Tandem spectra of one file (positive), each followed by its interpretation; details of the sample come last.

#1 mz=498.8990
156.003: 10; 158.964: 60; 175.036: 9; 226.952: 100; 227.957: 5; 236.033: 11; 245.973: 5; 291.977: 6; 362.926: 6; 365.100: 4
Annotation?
Reads as inorganic or metal-containing ion. A better scan would help confirm this. Estimated probability 0.63. Retention 1.6 min.

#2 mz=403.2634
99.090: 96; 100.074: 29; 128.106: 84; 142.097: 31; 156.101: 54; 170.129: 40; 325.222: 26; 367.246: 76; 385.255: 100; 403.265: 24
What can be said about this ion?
Best ion formula, uncertain: C17H35N6O5+. Another ion of the same compound would help confirm this. Estimated probability 0.89. Retention 1.6 min.
Peaks: 99.090 C5H11N2+; 100.074 C5H10NO+; 128.106 C7H14NO+; 142.097 C6H12N3O+; 156.101 C8H14NO2+; 170.129 C8H16N3O+; 325.222 C16H29N4O3+; 367.246 C17H31N6O3+; 385.255 C17H33N6O4+; 403.265 precursor

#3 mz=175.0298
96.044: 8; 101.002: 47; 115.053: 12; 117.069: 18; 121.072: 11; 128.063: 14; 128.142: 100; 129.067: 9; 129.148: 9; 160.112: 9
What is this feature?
No confident match or formula. Retention 1.7 min.

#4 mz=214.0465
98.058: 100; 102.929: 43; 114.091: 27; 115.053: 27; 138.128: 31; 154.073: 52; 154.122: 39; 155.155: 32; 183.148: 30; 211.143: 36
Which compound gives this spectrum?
No confident match or formula. Retention 1.8 min.

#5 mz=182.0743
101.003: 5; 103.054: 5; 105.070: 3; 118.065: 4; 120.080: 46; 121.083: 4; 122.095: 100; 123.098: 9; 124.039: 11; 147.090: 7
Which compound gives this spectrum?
Formula candidates: C8H12N3S+, score 0.32. Retention 1.8 min.

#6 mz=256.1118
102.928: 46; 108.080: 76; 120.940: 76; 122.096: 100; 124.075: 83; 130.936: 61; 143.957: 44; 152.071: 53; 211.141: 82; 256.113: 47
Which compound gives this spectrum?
No annotation. Retention 1.9 min.

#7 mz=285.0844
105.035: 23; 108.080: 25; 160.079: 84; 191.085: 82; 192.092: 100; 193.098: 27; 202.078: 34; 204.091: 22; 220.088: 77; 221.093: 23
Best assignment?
Unknown. Retention 1.9 min.

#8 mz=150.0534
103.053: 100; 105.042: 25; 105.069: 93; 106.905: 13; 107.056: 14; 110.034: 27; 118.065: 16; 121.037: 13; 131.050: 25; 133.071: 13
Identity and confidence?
Best ion formula, uncertain: C8H8NO2+. Some main peaks are unassigned, so the spectrum may be mixed. Retention 1.9 min.

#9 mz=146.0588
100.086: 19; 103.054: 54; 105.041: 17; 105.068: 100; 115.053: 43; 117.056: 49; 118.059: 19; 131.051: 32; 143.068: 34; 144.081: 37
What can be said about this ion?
Best ion formula, uncertain: C9H8NO+. Some main peaks are unassigned, so the spectrum may be mixed. Retention 1.9 min.

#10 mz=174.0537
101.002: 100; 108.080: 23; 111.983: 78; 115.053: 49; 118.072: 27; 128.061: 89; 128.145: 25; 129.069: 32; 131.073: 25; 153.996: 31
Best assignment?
Best ion formula, uncertain: C10H8NO2+. A better scan would help confirm this. Some main peaks are unassigned, so the spectrum may be mixed. Retention 2.0 min.

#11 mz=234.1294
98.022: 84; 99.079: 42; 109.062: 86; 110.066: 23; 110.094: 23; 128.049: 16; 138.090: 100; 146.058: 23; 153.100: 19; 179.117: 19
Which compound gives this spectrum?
Formula candidates: C10H20NO5+, score 0.45. Retention 2.0 min.

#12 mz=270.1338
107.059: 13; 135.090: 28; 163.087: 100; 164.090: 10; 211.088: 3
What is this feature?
[M+H]+ of C14H15N5O; a weak lead is Endralazine, NNc1cc2c(nn1)CCN(C(=O)c1ccccc1)C2 or something close to it. A better scan would help confirm this. Estimated probability 0.51. Retention 2.1 min.
Peaks: 107.059 C6H7N2+; 135.090 C8H11N2+; 163.087 C9H11N2O+

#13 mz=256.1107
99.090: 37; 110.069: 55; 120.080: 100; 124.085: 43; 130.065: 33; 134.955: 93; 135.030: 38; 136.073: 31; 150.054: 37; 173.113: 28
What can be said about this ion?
Best ion formula, uncertain: C10H19NNaO5+. Another ion of the same compound would help confirm this. Estimated probability 0.70. Retention 2.3 min.
Peaks: 120.080 C8H10N+; 130.065 C9H8N+; 135.030 C4H7O5+; 150.054 C8H8NO2+

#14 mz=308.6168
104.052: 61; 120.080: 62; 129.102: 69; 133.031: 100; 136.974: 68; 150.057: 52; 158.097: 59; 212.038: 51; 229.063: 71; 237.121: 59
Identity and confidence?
Unassigned. Retention 3.4 min.

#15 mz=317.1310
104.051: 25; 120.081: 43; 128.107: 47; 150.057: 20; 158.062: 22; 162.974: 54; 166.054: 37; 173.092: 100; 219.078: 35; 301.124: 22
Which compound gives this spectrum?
Unassigned. Retention 3.4 min.

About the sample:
Organism: Photorhabdus or Xenorhabdus
Mass spectrometer: impact
Preparation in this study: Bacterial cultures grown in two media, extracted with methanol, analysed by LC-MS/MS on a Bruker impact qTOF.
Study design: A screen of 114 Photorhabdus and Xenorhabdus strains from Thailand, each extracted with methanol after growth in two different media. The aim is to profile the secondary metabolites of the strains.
Method: Bruker impact qTOF LC-MS/MS
Material: bacterial culture extract
Extract: methanol
Dataset: PhotoXeno Thai screen
Repository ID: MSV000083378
